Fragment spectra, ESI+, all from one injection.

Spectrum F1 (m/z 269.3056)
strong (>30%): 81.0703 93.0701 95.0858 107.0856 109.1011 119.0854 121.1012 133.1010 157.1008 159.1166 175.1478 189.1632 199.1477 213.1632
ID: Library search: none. No formula scored well. The spectrum may be mixed. tR 817 s. CE 25.

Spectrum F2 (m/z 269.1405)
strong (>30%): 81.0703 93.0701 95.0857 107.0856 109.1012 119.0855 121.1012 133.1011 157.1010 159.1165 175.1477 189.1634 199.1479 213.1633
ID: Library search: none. No formula scored well. By mass alone: 159.1165 C12H15+, 133.1011 C10H13+, 121.1012 C9H13+, 119.0855 C9H11+, 109.1012 C8H13+, 107.0856 C8H11+, 95.0857 C7H11+, 93.0701 C7H9+, 81.0703 C6H9+. The spectrum may be mixed. tR 817 s. CE 25.

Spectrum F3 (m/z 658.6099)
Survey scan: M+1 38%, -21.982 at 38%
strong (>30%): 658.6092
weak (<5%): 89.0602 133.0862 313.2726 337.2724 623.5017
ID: The ion is C41H81NNaO3+. Another ion of the same compound would help confirm this. tR 818 s. CE 25.

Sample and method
Organism or sample type: Mus musculus
Acquired on: Thermo Q Exactive Plus Orbitrap
Genotype: wild type
Material: liver
Method: positive mode, reversed phase C18
Treatment: 24 h fasting, no NAC
Sample: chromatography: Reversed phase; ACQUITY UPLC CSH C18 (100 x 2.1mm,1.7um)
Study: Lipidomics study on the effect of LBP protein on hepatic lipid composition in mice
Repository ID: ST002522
